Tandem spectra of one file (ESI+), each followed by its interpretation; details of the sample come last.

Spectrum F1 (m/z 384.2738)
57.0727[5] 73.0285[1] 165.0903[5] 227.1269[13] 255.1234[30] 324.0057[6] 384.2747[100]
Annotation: Tentative formulas, best first: C21H38NO5+ 0.67. The first would be C21H37NO5 as [M+H]+. Under C21H38NO5+: fragment formulas: 255.1234 C13H19O5+, 227.1269 C12H19O4+, 165.0903 C10H13O2+. Elutes at 80 s.

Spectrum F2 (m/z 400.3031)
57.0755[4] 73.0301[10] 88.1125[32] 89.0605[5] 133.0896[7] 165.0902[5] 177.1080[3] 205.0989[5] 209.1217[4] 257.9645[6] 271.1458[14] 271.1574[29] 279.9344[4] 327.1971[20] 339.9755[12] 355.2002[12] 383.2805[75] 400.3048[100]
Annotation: Low-mass fragments fit 89.0605 C4H9O2+, 88.1125 C5H14N+. Elutes at 93 s.

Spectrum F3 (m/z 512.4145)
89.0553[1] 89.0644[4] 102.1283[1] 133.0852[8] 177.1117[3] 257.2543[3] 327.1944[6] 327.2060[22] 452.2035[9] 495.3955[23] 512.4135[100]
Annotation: Ion formula probably C26H58NO8+. This scan alone may not settle the call. Elutes at 93 s.

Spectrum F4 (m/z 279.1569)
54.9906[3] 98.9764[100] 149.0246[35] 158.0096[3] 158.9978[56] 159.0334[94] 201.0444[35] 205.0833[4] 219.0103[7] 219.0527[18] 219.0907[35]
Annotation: Probably not a sample metabolite as such: calcium adduct ion, CaC10H27N2O4+. Elutes at 136 s.

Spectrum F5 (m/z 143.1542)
59.0617[11] 84.0805[10] [C5H10N+ (loss of C3H9N)] 101.1067[11] [C5H13N2+ (loss of C3H6)] 102.0940[1] 143.1536[100] [C8H19N2+ precursor]
Annotation: Ion C8H19N2+, likely [M+H]+ of C8H18N2; structure open. Likely class: Organonitrogen compounds. Elutes at 139 s.
Ranked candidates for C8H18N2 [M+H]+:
  N,N'-di(propan-2-yl)ethene-1,2-diamine, CC(C)NC=CNC(C)C 0.06
  N,N'-di(propan-2-yl)ethanimidamide, CC(=NC(C)C)NC(C)C 0.06
  something else 0.88

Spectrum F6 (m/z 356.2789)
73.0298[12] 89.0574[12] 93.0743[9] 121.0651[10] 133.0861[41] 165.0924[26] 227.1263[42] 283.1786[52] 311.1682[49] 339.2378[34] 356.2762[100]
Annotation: Composition C20H38NO4+; not identified further. Elutes at 142 s.

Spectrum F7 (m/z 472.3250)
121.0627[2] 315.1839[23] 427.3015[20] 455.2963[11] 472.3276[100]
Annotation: Ion formula probably C25H46NO7+. This scan alone may not settle the call. Elutes at 143 s.

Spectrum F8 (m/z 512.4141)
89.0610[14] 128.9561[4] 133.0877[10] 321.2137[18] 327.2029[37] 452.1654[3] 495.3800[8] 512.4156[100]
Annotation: Ion formula probably C26H58NO8+. This scan alone may not settle the call. Elutes at 147 s.

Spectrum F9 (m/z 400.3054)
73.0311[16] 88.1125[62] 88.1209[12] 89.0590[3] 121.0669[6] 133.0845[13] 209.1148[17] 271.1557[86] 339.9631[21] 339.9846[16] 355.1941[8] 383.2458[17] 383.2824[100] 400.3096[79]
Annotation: Low-mass fragments fit 88.1125 C5H14N+. Elutes at 153 s.

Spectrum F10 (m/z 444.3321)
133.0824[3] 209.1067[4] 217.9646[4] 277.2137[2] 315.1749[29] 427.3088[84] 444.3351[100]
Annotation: Composition C24H46NO6+; not identified further. This scan alone may not settle the call. Elutes at 153 s.

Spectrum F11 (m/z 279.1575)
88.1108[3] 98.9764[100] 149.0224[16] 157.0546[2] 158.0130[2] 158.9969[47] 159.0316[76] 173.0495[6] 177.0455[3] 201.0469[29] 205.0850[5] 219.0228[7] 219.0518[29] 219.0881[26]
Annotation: Probably not a sample metabolite as such: calcium adduct ion, CaC10H27N2O4+. Elutes at 159 s.

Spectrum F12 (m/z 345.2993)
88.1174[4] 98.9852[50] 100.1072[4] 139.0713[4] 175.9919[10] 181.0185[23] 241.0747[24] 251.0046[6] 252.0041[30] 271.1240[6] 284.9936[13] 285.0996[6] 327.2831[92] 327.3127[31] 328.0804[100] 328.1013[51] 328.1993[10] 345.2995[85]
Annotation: Ion formula probably C20H41O4+. This scan alone may not settle the call. Elutes at 180 s.

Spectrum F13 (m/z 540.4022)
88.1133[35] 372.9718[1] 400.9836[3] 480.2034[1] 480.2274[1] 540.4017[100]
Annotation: Ion formula probably C34H54NO4+. Elutes at 197 s.

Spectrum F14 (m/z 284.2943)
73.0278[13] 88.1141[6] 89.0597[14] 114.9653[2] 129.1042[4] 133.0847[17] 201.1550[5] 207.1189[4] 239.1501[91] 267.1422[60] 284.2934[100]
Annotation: Ion formula probably C18H38NO+. Some main peaks are unassigned, so the spectrum may be mixed. Elutes at 221 s.

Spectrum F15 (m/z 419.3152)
71.0862[10] [C5H11+] 88.1127[8] 89.1168[5] 127.1438[9] 149.0241[59] [C8H5O3+] 193.8881[2] 254.9939[3] 293.1814[11] 419.3143[100] [C26H43O4+ precursor]
Annotation: Ion C26H43O4+, likely [M+H]+ of C26H42O4; structure open. Likely class: Benzene and substituted derivatives. This scan alone may not settle the call. Elutes at 271 s.
Ranked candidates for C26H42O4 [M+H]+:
  Diisononyl phthalate, CC(C)CCCCCCOC(=O)c1ccccc1C(=O)OCCCCCCC(C)C 0.27
  Octyl decyl phthalate, CCCCCCCCCCOC(=O)c1ccccc1C(=O)OCCCCCCCC 0.06
  2-octadecoxycarbonylbenzoic acid, CCCCCCCCCCCCCCCCCCOC(=O)c1ccccc1C(=O)O 0.04
  something else 0.63

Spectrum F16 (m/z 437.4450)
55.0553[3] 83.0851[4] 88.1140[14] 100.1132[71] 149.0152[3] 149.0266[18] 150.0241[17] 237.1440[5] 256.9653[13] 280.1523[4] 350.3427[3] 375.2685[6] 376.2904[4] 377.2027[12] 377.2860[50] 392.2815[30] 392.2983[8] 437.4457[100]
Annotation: Composition C28H57N2O+; not identified further. This scan alone may not settle the call. Elutes at 272 s.

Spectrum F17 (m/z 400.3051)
73.0295[5] 88.1141[27] 89.0593[6] 89.0665[8] 121.0704[7] 133.0858[20] 165.0918[11] [C10H13O2+] 200.0828[4] 209.1129[10] 271.1537[87] [C14H23O5+] 279.9073[4] 279.9261[9] 327.2027[23] 339.9832[8] 355.2093[22] 383.2812[100] [C22H39O5+ (loss of NH3)] 400.3040[83] [C22H42NO5+ precursor]
Annotation: [M+NH4]+ of C22H38O5; a weak lead is Triton X-45(n=4), CC(C)(C)CC(C)(C)c1ccc(OCCOCCOCCOCCO)cc1 or something close to it. Likely class: Benzene and substituted derivatives. Elutes at 273 s.
Ranked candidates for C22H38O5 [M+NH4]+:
  Triton X-45(n=4), CC(C)(C)CC(C)(C)c1ccc(OCCOCCOCCOCCO)cc1 0.38
  something else 0.62

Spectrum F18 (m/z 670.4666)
119.0887[13] 267.2647[5] 385.2879[3] 413.3326[21] 515.3726[9] [C32H51O5+] 519.3571[3] 533.3829[28] [C32H53O6+] 533.4172[3] 653.4421[100] [C40H61O7+ (loss of NH3)] 670.4656[63] [C40H64NO7+ precursor]
Annotation: Ion C40H64NO7+, likely [M+NH4]+ of C40H60O7; structure open. Elutes at 325 s.
Ranked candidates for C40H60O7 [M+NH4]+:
  CCCCCCCCCCCCCCCCCC(=O)OCC(O)C1OC(c2ccc(C)cc2)OC2COC(c3ccc(C)cc3)OC21 0.30
  CCCCCCCCCCCCCCCCCC(=O)OCC(O)C1OC(c2ccc(C)c(C)c2)OC2COC(c3ccccc3)OC21 (in silico) 0.03
  CCCCCCCCCCCCCCCC(=O)OCC(O)C1OC(c2ccc(CC)cc2)OC2COC(c3ccc(CC)cc3)OC21 (in silico) 0.03
  something else 0.64

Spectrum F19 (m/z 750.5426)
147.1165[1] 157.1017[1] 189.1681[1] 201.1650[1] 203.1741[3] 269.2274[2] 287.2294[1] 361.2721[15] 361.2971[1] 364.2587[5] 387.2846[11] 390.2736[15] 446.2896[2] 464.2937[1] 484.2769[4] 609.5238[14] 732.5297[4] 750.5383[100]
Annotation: Low-mass fragments fit 157.1017 C12H13+, 147.1165 C11H15+. Elutes at 399 s.

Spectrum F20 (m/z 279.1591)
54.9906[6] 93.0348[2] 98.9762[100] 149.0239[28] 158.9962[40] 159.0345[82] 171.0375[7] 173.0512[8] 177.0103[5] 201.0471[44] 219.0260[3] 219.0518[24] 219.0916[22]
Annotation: Probably not a sample metabolite as such: calcium adduct ion, CaC10H27N2O4+. Elutes at 408 s.

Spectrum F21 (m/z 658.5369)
159.1103[2] 175.1453[3] 201.1595[3] 209.1342[3] 211.1506[4] 227.1827[2] 293.2317[5] [C15H33O5+] 311.0296[2] 311.2334[4] 313.2736[80] [C19H37O3+] 385.2733[15] [C25H37O3+] 593.3705[13] 623.4954[25] 623.5228[7] 640.5303[3] 641.4094[5] 641.5187[28] 658.5375[100] [C41H72NO5+ precursor]
Annotation: Ion C41H72NO5+, likely [M+NH4]+ of C41H68O5; structure open. This scan alone may not settle the call. Elutes at 447 s.

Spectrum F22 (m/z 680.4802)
88.1132[3] 383.1410[2] 439.2049[5] [C26H32O4P+] 495.2629[22] 551.3241[25] 607.3918[34] [C38H56O4P+ (loss of C4H11N)] 663.4514[100] [C42H64O4P+ (loss of NH3)] 680.4816[13] [C42H67NO4P+ precursor]
Annotation: Likely Tris(2,4-di-tert-butylphenyl)phosphate, CC(C)(C)c1ccc(OP(=O)(Oc2ccc(C(C)(C)C)cc2C(C)(C)C)Oc2ccc(C(C)(C)C)cc2C(C)(C)C)c(C(C)(C)C)c1 (C42H63O4P, [M+NH4]+). Likely class: Organic phosphoric acids and derivatives. Elutes at 449 s.
Ranked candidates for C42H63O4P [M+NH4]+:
  Tris(2,4-di-tert-butylphenyl)phosphate, CC(C)(C)c1ccc(OP(=O)(Oc2ccc(C(C)(C)C)cc2C(C)(C)C)Oc2ccc(C(C)(C)C)cc2C(C)(C)C)c(C(C)(C)C)c1 0.73
  tris(3,5-ditert-butylphenyl) phosphate, CC(C)(C)c1cc(OP(=O)(Oc2cc(C(C)(C)C)cc(C(C)(C)C)c2)Oc2cc(C(C)(C)C)cc(C(C)(C)C)c2)cc(C(C)(C)C)c1 0.04
  something else 0.23

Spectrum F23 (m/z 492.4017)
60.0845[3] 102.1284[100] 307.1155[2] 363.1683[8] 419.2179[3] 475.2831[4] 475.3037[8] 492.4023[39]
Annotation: Ion formula probably C30H54NO4+. This scan alone may not settle the call. Elutes at 495 s.

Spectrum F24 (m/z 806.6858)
493.4235[15] [C31H57O4+] 495.4377[4] 507.4064[10] [C31H55O5+] 509.4238[9] 519.4415[7] [C33H59O4+] 533.4186[13] [C33H57O5+] 535.4392[7] 547.4737[4] [C35H63O4+] 549.4838[5] 561.4448[12] 575.5018[6] [C37H67O4+] 577.5143[4] 589.4857[18] [C37H65O5+] 591.4966[7] [C37H67O5+] 617.5151[9] [C39H69O5+] 746.6008[6] 789.6567[19] [C49H89O7+ (loss of NH3)] 806.6826[100] [C49H92NO7+ precursor]
Annotation: Ion formula probably C49H92NO7+. Elutes at 511 s.

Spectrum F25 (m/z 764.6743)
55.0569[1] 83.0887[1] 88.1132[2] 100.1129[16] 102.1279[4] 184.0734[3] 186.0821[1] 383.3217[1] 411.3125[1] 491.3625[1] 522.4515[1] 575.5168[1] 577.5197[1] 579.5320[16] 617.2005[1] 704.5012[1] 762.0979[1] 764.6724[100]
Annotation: Low-mass fragments fit 102.1279 C6H16N+, 100.1129 C6H14N+. Elutes at 526 s.

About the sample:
Organism or sample type: Homo sapiens
Run details: method: QTOF positive mode; treatment: one hour after acute exercise; material: subcutaneous adipose tissue
Data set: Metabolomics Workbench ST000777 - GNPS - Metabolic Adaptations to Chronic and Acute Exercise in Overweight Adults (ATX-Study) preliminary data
